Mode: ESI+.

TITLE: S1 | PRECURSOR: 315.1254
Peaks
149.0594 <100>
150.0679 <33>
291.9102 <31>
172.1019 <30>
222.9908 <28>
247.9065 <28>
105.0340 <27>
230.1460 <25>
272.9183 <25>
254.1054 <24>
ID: Tentatively Diethylene glycol dibenzoate, O=C(OCCOCCOC(=O)c1ccccc1)c1ccccc1 (C18H18O5, [M+H]+). Much of the strong signal is not assigned to this ion. RT 137 s.

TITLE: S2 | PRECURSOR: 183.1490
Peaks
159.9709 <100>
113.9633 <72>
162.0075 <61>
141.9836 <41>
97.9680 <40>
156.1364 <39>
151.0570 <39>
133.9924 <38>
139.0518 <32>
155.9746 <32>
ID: Best ion formula, uncertain: C10H19N2O+. This spectrum alone may not be enough to confirm it. Much of the strong signal is not assigned to this ion. RT 247 s.

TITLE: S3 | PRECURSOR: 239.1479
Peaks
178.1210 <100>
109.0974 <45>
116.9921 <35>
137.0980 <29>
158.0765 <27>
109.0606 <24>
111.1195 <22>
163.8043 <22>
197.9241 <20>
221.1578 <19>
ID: Best ion formula, uncertain: C13H20NO3+. What was isolated is the M+1 isotope of that ion. RT 275 s.

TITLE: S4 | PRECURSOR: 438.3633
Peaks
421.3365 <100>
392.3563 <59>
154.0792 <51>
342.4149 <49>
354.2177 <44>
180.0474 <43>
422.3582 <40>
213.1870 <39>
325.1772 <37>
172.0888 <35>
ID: Losses from the precursor: NH3 to 421.3365, CH2O2 to 392.3563. No formula scored well. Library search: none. RT 435 s.

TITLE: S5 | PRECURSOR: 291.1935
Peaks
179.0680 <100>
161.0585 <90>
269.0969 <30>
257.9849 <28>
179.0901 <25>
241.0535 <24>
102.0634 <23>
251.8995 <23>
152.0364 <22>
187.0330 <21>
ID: Best ion formula, uncertain: C18H27O3+. A better scan would help confirm this. Much of the strong signal is not assigned to this ion. RT 261 s.

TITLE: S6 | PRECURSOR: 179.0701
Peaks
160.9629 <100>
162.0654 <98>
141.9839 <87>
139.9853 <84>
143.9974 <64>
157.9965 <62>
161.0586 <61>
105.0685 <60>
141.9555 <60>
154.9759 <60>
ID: Best ion formula, uncertain: C10H11O3+. A better scan would help confirm this. Much of the strong signal is not assigned to this ion. RT 66 s.

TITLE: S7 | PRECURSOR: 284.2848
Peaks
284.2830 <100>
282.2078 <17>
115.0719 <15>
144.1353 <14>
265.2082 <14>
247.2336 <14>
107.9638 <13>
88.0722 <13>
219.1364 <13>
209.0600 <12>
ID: No formula scored well. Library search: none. RT 477 s.

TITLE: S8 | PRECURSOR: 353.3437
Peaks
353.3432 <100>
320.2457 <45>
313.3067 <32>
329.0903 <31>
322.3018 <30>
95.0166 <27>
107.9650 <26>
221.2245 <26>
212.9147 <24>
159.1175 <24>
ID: Losses from the precursor: CH5N to 322.3018. No formula scored well. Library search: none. RT 404 s.

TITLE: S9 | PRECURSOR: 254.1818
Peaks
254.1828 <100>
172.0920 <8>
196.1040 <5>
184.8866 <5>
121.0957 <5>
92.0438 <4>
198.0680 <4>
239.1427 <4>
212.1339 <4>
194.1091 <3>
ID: Losses from the precursor: C3H6 to 212.1339. No formula scored well. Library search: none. RT 442 s.

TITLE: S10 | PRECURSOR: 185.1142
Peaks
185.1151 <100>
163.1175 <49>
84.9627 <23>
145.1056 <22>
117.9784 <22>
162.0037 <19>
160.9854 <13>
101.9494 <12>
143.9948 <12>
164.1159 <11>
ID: No formula scored well. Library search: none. RT 196 s.

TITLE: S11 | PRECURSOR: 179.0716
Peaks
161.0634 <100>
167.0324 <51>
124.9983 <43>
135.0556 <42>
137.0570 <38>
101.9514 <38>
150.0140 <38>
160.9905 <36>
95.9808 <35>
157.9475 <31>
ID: Best ion formula, uncertain: C10H11O3+. A better scan would help confirm this. Much of the strong signal is not assigned to this ion. RT 238 s.

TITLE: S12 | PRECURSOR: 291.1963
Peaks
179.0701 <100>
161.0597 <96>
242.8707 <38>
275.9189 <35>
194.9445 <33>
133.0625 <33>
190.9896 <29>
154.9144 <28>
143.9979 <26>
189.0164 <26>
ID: Tentatively Octinoxate, CCCCC(CC)COC(=O)C=Cc1ccc(OC)cc1 (C18H26O3, [M+H]+). Much of the strong signal is not assigned to this ion. RT 96 s.

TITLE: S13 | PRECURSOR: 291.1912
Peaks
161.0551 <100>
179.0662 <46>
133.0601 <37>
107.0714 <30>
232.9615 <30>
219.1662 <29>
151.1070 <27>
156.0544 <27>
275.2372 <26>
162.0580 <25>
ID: Best ion formula, uncertain: C16H28NaO3+. This ion alone may not settle the call. Much of the strong signal is not assigned to this ion. RT 373 s.

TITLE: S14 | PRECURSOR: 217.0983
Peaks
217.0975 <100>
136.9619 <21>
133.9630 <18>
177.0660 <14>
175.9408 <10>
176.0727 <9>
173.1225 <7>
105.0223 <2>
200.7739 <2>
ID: Best ion formula, uncertain: C15H14Na+. This ion alone may not settle the call. RT 426 s.

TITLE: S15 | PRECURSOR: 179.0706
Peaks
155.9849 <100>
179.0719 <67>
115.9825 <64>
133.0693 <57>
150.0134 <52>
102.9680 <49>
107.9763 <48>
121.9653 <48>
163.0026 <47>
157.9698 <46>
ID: Best ion formula, uncertain: C10H11O3+. A better scan would help confirm this. Much of the strong signal is not assigned to this ion. RT 135 s.

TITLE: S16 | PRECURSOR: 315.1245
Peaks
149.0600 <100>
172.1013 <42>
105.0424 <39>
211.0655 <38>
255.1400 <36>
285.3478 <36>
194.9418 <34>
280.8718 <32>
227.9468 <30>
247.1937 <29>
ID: Best ion formula, uncertain: C18H19O5+. A better scan would help confirm this. Much of the strong signal is not assigned to this ion. RT 90 s.

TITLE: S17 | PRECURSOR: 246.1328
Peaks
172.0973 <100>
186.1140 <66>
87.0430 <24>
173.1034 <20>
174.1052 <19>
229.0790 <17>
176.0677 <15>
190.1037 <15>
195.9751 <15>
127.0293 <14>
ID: Best ion formula, uncertain: C11H20NO5+. A better scan would help confirm this. RT 190 s.

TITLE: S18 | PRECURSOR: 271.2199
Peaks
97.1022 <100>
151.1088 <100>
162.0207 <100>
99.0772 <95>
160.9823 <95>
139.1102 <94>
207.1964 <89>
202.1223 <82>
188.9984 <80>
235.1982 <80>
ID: Losses from the precursor: 2 H2O to 235.1982. No formula scored well. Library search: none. RT 366 s.

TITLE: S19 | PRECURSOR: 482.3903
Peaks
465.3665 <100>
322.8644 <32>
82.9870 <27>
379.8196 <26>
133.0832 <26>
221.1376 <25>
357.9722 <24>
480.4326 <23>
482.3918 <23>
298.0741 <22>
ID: Losses from the precursor: NH3 to 465.3665. No formula scored well. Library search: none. RT 433 s.

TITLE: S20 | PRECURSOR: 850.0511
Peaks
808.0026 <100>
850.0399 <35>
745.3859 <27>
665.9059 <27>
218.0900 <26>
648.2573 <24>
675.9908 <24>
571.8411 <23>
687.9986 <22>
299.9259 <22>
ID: Losses from the precursor: C3H6 to 808.0026, C6H10O5 to 687.9986. No formula scored well. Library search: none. RT 117 s.

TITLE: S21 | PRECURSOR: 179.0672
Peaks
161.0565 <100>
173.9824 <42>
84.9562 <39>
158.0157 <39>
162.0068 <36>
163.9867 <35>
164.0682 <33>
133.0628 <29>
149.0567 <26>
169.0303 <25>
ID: Losses from the precursor: H2O to 161.0565, CH2O to 149.0567. No formula scored well. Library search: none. RT 328 s.

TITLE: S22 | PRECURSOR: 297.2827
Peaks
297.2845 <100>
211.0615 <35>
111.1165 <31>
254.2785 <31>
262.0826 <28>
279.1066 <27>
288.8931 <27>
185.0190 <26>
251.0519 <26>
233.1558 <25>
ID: Losses from the precursor: HNCO to 254.2785. No formula scored well. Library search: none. RT 345 s.

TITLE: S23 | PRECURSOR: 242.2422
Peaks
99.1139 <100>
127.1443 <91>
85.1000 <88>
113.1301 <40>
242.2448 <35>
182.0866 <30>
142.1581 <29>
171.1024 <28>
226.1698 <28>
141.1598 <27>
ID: No formula scored well. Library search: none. RT 412 s.

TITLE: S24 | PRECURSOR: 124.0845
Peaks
124.0842 <100> precursor
107.0587 <7> C4H8N2Na+ (NH3 lost)
83.0568 <7> C2H8N2Na+ (C2H3N lost)
82.0272 <4>
115.0078 <1>
ID: Ion C4H11N3Na+, likely [M+Na]+ of C4H11N3; structure open. RT 382 s.

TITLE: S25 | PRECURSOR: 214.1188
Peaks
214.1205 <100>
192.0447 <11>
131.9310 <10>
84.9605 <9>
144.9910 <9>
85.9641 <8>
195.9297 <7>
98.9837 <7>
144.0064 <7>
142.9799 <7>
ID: Best ion formula, uncertain: C12H17NNaO+. This ion alone may not settle the call. RT 261 s.

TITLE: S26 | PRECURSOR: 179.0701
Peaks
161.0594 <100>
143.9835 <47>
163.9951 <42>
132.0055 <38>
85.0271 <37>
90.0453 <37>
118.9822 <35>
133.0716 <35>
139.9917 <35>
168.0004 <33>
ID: Ion C10H11O3+, likely [M+H]+ of C10H10O3; structure open. Much of the strong signal is not assigned to this ion. RT 105 s.

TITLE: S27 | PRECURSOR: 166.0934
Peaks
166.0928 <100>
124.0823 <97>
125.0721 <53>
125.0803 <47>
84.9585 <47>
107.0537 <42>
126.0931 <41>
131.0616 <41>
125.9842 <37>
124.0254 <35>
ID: Losses from the precursor: C2H2O to 124.0823. No formula scored well. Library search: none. RT 419 s.

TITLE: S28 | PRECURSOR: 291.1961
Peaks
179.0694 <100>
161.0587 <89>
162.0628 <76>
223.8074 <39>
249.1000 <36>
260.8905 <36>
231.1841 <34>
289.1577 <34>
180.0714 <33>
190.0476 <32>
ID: [M+H]+ of C18H26O3; a weak lead is Octinoxate, CCCCC(CC)COC(=O)C=Cc1ccc(OC)cc1 or something close to it. Much of the strong signal is not assigned to this ion. RT 166 s.

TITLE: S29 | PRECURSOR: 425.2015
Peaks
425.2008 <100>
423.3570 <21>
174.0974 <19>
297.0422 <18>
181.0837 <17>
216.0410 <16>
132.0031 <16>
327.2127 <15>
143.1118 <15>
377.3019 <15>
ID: No formula scored well. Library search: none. RT 420 s.

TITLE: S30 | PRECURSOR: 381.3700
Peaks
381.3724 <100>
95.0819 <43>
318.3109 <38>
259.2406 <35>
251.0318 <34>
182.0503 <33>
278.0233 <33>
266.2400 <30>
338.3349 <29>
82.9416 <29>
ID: No formula scored well. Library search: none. RT 431 s.

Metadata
Organism: Homo sapiens
Acquired on: maXis
Preparation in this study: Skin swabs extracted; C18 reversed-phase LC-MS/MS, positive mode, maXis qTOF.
Study design: Skin swabs from Hadza people and from chimpanzees, plus environmental items such as repellents, were profiled by untargeted LC-MS/MS. The design compares skin of different body sites and species against control blanks.
This injection: method: C18 reversed-phase, positive mode, maXis; material: skin swab
Data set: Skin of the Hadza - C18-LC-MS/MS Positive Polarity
